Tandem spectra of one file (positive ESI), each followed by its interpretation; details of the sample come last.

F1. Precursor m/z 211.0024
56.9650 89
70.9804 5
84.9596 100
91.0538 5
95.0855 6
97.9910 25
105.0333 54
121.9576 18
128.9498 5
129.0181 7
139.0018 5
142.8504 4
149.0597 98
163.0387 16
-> Ion formula probably C10H4NaO4+. This ion alone may not settle the call. Some main peaks are unassigned, so the spectrum may be mixed. Retention 147 s.

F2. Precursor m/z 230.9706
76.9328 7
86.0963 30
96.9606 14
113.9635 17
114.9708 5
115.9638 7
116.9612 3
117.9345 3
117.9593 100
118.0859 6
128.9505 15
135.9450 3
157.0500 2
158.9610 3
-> Likely inorganic or metal-containing ion. (p = 0.80). Retention 148 s.

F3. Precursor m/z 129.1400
55.0545 100 C4H7+ (loss of C3H10N2)
59.0492 24
69.0699 77 C5H9+ (loss of C2H8N2)
70.9418 39
71.0490 38
72.0806 27 C4H10N+ (loss of C3H7N)
83.0488 27
83.0854 92 C6H11+ (loss of CH6N2)
84.0443 46
84.0806 80 C5H10N+ (loss of C2H7N)
88.0756 70
96.9608 40
111.0803 31
129.1384 97 precursor
-> Likely formula C7H16N2 ([M+H]+, ion C7H17N2+). (p = 0.83). Retention 148 s.

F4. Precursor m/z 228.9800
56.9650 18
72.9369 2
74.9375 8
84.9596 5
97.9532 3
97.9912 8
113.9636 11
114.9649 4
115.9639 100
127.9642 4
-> Likely inorganic or metal-containing ion. (p = 0.80). Retention 150 s.

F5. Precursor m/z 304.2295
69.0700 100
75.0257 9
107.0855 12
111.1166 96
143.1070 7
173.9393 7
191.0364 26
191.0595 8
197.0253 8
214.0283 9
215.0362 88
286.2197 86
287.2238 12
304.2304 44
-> Neutral losses: H2O to 286.2197. By mass alone: 111.1166 C8H15+, 69.0700 C5H9+. Retention 154 s.

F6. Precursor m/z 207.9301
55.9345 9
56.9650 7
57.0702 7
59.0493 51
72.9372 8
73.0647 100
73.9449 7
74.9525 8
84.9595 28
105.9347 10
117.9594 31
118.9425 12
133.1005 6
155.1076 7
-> Unassigned. Retention 157 s.

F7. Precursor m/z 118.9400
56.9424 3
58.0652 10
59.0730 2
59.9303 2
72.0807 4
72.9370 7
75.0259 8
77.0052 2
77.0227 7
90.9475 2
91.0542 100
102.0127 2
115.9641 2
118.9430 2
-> No confident match or formula. Retention 168 s.

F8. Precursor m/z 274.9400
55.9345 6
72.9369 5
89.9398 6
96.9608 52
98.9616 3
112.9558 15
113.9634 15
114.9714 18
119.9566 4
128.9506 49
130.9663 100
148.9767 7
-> Likely inorganic or metal-containing ion. (p = 0.80). Retention 168 s.

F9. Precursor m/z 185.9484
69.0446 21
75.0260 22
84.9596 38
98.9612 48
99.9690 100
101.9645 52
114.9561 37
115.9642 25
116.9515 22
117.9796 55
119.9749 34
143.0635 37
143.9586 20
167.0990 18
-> Likely inorganic or metal-containing ion. (p = 0.80). Retention 173 s.

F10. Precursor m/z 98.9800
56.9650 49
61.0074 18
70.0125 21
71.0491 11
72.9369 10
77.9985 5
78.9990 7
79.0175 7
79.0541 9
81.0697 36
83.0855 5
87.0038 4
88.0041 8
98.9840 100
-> No annotation. Retention 176 s.

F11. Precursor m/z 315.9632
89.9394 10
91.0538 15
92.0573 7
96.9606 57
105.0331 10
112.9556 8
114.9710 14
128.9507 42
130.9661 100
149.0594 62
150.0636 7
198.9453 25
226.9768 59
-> Likely inorganic or metal-containing ion. (p = 0.80). Retention 179 s.

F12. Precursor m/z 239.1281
59.0494 31 C3H7O+
67.0542 18 C5H7+
84.0805 7
95.0489 20 C6H7O+
105.0334 100 C7H5O+
108.9614 14
115.0390 14 C5H7O3+
125.9537 7
126.9718 20
129.0179 19 C5H5O4+
157.0493 78 C7H9O4+ (loss of C6H10)
158.0527 16
163.0752 82 C10H11O2+ (loss of C3H8O2)
192.1377 15
-> Likely formula C13H18O4 ([M+H]+, ion C13H19O4+). This scan alone may not settle the call. (p = 0.92). Retention 180 s.
Structure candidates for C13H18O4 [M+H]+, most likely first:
  2-[2-(2-methoxyethoxy)ethoxy]-1-phenylethanone, COCCOCCOCC(=O)c1ccccc1 (12%)
  1-(2-hydroxypropoxy)propan-2-yl benzoate, CC(O)COCC(C)OC(=O)c1ccccc1 (8%)
  something else (80%)

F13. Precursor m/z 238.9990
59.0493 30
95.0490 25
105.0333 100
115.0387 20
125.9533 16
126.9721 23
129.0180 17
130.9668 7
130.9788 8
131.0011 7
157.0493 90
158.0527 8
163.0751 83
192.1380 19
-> By mass alone: 59.0493 C3H7O+. Retention 181 s.

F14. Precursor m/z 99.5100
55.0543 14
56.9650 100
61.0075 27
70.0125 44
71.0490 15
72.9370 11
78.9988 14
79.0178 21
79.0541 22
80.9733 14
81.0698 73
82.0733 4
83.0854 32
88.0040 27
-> No confident match or formula. Retention 182 s.

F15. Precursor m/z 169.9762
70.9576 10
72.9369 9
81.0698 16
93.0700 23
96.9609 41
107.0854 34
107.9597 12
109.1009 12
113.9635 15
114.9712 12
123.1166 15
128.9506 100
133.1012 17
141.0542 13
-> Probably not a sample metabolite as such: iron adduct ion, FeC4H6N2O2+. This scan alone may not settle the call. (p = 0.95). Retention 185 s.

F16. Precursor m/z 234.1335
56.9650 13
84.9596 10
108.9617 9
111.0441 21 C6H7O2+
121.9576 17
126.9719 16
155.0701 39 C8H11O3+ (loss of C2H9NO2)
173.0808 61 C8H13O4+ (loss of C2H7NO)
189.0211 14
193.9307 9
199.0975 8 C10H15O4+ (loss of H2O + NH3)
207.0322 8
217.1068 100 C10H17O5+ (loss of NH3)
218.1112 10
-> [M+NH4]+ of C10H16O5; a weak lead is Lactone G (AA-DEG), O=C1CCCCC(=O)OCCOCCO1 or something close to it. (p = 0.60). Retention 187 s.
Structure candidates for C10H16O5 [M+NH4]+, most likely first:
  Lactone G (AA-DEG), O=C1CCCCC(=O)OCCOCCO1 (44%)
  something else (56%)

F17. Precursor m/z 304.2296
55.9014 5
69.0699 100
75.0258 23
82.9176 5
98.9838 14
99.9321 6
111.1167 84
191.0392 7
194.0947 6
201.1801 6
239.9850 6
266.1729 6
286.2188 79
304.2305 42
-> Candidate ion formulas, none certain: C19H30NO2+, score 0.74; C16H34NO2S+, score 0.26. Top candidate: [M+H]+ of C19H29NO2. If C19H30NO2+: assigned ions: 286.2188 C19H28NO+, 111.1167 C8H15+, 69.0699 C5H9+. Neutral losses: H2O to 286.2188. Retention 187 s.

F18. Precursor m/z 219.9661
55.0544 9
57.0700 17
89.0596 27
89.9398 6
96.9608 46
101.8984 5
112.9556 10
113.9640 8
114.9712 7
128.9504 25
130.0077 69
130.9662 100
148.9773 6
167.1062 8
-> Probably not a sample metabolite as such: iron adduct ion, FeC5H8O6+. (p = 0.50). Retention 189 s.

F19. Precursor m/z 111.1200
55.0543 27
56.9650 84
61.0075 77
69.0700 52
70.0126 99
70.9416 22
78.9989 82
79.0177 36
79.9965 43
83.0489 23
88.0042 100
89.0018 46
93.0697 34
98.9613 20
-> No annotation. Retention 191 s.

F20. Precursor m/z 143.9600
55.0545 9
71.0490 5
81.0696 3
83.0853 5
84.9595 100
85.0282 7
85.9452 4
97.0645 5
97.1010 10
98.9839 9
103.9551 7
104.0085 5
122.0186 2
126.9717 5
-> Not annotated. Retention 192 s.

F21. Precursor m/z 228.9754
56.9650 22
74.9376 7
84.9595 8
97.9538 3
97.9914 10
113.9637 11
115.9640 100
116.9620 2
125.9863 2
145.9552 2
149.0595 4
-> Likely inorganic or metal-containing ion. (p = 0.80). Retention 193 s.

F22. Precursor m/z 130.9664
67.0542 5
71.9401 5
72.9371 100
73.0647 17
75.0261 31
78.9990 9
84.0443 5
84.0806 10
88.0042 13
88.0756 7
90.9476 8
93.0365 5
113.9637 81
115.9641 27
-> Probably not a sample metabolite as such: iron adduct ion, FeC2H5NO2+. (p = 0.97). Retention 194 s.

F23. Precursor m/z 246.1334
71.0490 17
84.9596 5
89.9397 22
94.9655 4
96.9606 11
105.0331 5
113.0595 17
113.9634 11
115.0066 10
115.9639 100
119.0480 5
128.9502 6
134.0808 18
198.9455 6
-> Composition C11H20NO5+; not identified further. This scan alone may not settle the call. Some main peaks are unassigned, so the spectrum may be mixed. Retention 196 s.

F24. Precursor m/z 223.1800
67.0543 24 C5H7+
73.0647 2
95.0490 46 C6H7O+
96.0524 2
129.1384 70 C7H17N2+ (loss of C6H6O)
130.1422 3
137.9641 3
149.0231 100
150.0265 8
166.1225 3
177.0544 14
223.1803 12 precursor
-> Likely formula C13H22N2O ([M+H]+, ion C13H23N2O+). This scan alone may not settle the call. (p = 0.92). Retention 196 s.
Structure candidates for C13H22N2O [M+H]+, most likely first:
  Nigragillin, CC=CC=CC(=O)N1CC(C)N(C)CC1C (25%)
  1-(2,4,6-trimethylpiperazin-1-yl)hexa-2,4-dien-1-one, CC=CC=CC(=O)N1C(C)CN(C)CC1C (9%)
  something else (66%)

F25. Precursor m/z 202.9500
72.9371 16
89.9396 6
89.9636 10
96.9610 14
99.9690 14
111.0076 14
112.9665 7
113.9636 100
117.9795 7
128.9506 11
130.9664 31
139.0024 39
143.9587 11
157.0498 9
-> Likely inorganic or metal-containing ion. (p = 0.80). Retention 197 s.

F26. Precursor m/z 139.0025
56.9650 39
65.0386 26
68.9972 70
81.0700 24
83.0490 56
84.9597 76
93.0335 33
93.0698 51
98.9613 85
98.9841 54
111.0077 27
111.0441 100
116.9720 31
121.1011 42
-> Ion formula probably C6H3O4+. May be an in-source fragment. Some main peaks are unassigned, so the spectrum may be mixed. Retention 201 s.

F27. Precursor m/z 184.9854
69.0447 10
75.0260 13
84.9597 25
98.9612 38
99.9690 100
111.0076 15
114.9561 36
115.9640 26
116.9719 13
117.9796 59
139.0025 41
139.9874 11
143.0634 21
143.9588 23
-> Likely inorganic or metal-containing ion. (p = 0.80). Retention 203 s.

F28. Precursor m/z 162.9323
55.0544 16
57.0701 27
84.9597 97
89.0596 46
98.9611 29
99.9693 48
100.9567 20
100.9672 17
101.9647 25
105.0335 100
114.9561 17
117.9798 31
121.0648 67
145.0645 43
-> Unassigned. Retention 205 s.

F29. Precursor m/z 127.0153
67.0542 5
67.9348 6
79.0541 5
80.9927 7
81.0334 8
81.0698 20
83.0854 8
84.9596 7
85.0646 3
85.9453 4
98.9841 100 H4O4P+ (loss of C2H4)
109.0284 6
109.0646 5
109.1010 13
-> [M+H]+ of C2H7O4P, probably Ethyl dihydrogen phosphate, CCOP(=O)(O)O. (p = 0.73). Retention 208 s.
Structure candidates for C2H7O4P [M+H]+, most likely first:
  Ethyl dihydrogen phosphate, CCOP(=O)(O)O (73%)
  something else (27%)

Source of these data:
Organisms in the study include: Bacteria, Fungi
MS platform: Q Exactive Plus
Extract: ethanol swab extract
Method: reverse phase LC-MS/MS, Q Exactive Plus
Material: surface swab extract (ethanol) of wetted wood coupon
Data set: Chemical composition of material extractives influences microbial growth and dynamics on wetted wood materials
Tags: metabolomics, built environment, wood
Accession: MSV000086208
